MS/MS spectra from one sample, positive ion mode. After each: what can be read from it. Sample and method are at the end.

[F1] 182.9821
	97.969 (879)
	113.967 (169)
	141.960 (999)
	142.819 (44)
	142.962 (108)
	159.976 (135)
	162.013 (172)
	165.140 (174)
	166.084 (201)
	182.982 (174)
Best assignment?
Reads as inorganic or metal-containing ion. This scan alone may not settle the call. Estimated probability 0.77. Retention 1.1 min.

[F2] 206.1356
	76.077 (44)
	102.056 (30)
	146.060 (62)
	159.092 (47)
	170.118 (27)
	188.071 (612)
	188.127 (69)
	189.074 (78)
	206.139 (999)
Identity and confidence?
Ion formula probably C9H20NO4+. Retention 1.2 min.

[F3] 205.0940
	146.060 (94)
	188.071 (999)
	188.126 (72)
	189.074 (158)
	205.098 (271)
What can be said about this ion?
Ion C11H13N2O2+, likely [M+H]+ of C11H12N2O2; structure open. Estimated probability 0.82. Retention 1.2 min.
Possible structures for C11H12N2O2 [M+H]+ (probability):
  2-(1H-indol-3-ylmethylamino)acetic acid, O=C(O)CNCc1c[nH]c2ccccc12: 13%
  Tryptophan, NC(Cc1c[nH]c2ccccc12)C(=O)O: 5%
  other: 82%

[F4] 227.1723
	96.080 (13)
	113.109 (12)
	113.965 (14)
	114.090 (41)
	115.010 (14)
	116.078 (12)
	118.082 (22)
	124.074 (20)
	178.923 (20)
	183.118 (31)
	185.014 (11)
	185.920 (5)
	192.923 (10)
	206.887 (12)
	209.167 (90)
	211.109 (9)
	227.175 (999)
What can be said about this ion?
Ion formula probably C12H23N2O2+. This scan alone may not settle the call. Estimated probability 0.70. Retention 1.2 min.

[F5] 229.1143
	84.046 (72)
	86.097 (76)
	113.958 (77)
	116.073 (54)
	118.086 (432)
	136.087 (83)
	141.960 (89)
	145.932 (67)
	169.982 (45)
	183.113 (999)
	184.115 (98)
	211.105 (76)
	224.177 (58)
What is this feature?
Fragments with one fitting formula: 118.086 C5H12NO2+, 86.097 C5H12N+, 84.046 C4H6NO+. No confident formula. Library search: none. Retention 1.5 min.

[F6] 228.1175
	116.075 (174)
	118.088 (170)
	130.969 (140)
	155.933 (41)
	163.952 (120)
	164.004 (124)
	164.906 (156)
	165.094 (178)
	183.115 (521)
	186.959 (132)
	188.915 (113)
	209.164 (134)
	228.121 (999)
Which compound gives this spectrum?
The ion is C9H19NNaO4+. This ion alone may not settle the call. Some main peaks are unassigned, so the spectrum may be mixed. Retention 1.7 min.

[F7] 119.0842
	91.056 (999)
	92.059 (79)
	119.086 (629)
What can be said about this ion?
Ion formula probably C9H11+. This scan alone may not settle the call. Some main peaks are unassigned, so the spectrum may be mixed. Retention 1.7 min.

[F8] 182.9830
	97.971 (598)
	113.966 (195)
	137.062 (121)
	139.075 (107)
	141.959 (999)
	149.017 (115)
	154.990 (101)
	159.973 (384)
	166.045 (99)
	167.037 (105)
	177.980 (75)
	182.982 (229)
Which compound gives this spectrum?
Reads as inorganic or metal-containing ion. Estimated probability 0.80. Retention 1.8 min.

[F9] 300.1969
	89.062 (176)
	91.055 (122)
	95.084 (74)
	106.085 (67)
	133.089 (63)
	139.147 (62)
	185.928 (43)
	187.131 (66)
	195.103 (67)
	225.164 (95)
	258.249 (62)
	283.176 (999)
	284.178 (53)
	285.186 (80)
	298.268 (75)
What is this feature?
Ion formula probably C19H26NO2+. This scan alone may not settle the call. Some main peaks are unassigned, so the spectrum may be mixed. Retention 2.0 min.

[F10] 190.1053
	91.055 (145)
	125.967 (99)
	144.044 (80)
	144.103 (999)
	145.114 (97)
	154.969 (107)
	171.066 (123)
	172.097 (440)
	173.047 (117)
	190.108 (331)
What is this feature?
The ion is C8H16NO4+. Class: Carboxylic acids and derivatives. This scan alone may not settle the call. Estimated probability 0.96. Retention 2.1 min.

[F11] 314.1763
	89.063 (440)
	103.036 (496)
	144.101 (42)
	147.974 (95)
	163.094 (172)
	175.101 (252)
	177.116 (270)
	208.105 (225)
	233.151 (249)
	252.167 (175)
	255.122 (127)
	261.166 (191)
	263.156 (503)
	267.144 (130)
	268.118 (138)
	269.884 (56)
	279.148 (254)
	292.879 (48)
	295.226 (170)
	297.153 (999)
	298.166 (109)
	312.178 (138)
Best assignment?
Ion formula probably C19H24NO3+. This scan alone may not settle the call. Some main peaks are unassigned, so the spectrum may be mixed. Retention 2.1 min.

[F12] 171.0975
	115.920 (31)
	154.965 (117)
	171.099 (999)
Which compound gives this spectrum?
The ion is C7H16NaO3+. This ion alone may not settle the call. Retention 2.2 min.

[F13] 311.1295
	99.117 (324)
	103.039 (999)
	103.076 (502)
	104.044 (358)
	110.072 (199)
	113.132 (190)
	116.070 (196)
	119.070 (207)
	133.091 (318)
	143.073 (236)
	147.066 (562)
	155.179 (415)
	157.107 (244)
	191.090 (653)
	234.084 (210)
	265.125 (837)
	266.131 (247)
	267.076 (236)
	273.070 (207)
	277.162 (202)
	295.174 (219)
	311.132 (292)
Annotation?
Losses from the precursor: CH2O2 to 265.125. Fragments with one fitting formula: 116.070 C5H10NO2+, 113.132 C8H17+, 99.117 C7H15+. No confident formula. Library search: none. Retention 2.2 min.

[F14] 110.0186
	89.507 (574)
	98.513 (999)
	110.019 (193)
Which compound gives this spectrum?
Reads as magnesium adduct ion (MgC2H4N3O+). This scan alone may not settle the call. Estimated probability 0.88. Retention 2.2 min.

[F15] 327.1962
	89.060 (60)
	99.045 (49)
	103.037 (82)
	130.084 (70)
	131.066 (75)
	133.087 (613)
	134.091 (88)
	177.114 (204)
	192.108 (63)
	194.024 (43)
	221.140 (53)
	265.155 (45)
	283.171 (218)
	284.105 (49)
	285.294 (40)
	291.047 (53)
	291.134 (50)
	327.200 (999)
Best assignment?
[M+H]+ of C18H30O3S; a weak lead is Dodecylbenzenesulfonic acid, CCCCCCCCCCCCc1ccc(S(=O)(=O)O)cc1 or something close to it. Class: Benzene and substituted derivatives. This scan alone may not settle the call. Estimated probability 0.53. Retention 2.3 min.
Possible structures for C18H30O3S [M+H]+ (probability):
  Dodecylbenzenesulfonic acid, CCCCCCCCCCCCc1ccc(S(=O)(=O)O)cc1: 27%
  other: 73%

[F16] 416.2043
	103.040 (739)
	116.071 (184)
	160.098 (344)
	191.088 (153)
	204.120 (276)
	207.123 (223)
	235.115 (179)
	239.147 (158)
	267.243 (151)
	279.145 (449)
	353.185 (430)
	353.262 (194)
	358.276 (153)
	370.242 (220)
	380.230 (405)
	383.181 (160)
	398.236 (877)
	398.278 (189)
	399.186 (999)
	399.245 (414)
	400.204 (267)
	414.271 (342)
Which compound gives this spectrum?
Losses from the precursor: HCl to 380.230. Fragments with one fitting formula: 116.071 C5H10NO2+. No confident formula. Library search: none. Retention 2.3 min.

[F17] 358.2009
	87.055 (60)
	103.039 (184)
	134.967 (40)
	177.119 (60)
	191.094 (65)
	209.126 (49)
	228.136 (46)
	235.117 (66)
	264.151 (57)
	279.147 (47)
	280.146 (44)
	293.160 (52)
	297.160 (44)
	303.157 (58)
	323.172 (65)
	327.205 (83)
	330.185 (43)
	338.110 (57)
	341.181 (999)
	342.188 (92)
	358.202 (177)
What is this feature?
Ion formula probably C21H28NO4+. This scan alone may not settle the call. Some main peaks are unassigned, so the spectrum may be mixed. Retention 2.3 min.

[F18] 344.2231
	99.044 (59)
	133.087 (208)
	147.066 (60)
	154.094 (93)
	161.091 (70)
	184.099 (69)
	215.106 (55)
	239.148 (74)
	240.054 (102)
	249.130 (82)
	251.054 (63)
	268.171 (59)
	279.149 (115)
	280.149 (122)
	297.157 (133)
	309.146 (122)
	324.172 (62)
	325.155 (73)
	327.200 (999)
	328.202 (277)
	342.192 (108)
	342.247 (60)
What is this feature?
[M+NH4]+ of C14H30O8; best candidate, uncertain: heptaethylene glycol, OCCOCCOCCOCCOCCOCCOCCO. This scan alone may not settle the call. Estimated probability 0.68. Retention 2.4 min.
Possible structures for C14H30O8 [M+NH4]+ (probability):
  heptaethylene glycol, OCCOCCOCCOCCOCCOCCOCCO: 68%
  other: 32%

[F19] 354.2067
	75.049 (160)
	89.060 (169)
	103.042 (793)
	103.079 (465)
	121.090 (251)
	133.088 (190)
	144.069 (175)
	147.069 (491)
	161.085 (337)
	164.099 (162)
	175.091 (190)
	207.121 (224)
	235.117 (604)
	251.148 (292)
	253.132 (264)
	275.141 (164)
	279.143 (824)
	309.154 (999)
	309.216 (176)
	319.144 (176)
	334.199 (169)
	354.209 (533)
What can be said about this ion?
Losses from the precursor: HF to 334.199. Fragments with one fitting formula: 89.060 C4H9O2+. Possible markers: 89.060 (polyethylene glycol unit). No confident formula. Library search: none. Retention 2.4 min.

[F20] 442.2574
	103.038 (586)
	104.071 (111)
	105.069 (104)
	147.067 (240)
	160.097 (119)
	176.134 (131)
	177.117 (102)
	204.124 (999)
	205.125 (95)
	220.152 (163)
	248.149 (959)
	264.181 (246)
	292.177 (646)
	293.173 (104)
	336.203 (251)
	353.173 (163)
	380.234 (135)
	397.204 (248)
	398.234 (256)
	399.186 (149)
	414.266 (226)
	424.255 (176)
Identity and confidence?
Losses from the precursor: CO to 414.266. Fragments with one fitting formula: 104.071 C4H10NO2+, 103.038 C4H7O3+. No confident formula. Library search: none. Retention 2.5 min.

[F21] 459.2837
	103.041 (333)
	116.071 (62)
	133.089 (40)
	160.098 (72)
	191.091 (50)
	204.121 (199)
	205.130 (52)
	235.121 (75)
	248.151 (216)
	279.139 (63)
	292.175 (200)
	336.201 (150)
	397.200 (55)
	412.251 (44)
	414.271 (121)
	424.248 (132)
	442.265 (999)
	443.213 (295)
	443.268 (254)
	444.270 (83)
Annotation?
Ion formula probably C20H43O11+. This scan alone may not settle the call. Some main peaks are unassigned, so the spectrum may be mixed. Retention 2.5 min.

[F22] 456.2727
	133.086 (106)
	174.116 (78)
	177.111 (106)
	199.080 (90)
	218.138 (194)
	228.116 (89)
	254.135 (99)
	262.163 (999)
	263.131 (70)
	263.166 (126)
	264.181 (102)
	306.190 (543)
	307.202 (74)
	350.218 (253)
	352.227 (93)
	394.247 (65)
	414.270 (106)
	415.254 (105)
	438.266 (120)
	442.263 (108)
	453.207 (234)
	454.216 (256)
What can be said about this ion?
Losses from the precursor: H2O to 438.266. Candidate ion formulas, none certain: C20H43NO8P+ (score 0.71, explains 84%). If right, neutral C20H42NO8P, [M+H]+. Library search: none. Retention 2.6 min.

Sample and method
Organism or sample type: Homo sapiens
MS platform: maXis
Preparation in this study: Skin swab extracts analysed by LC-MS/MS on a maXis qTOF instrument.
Material: skin swab extract
Dataset: skin swabs
Keywords: skin swabs, lesions
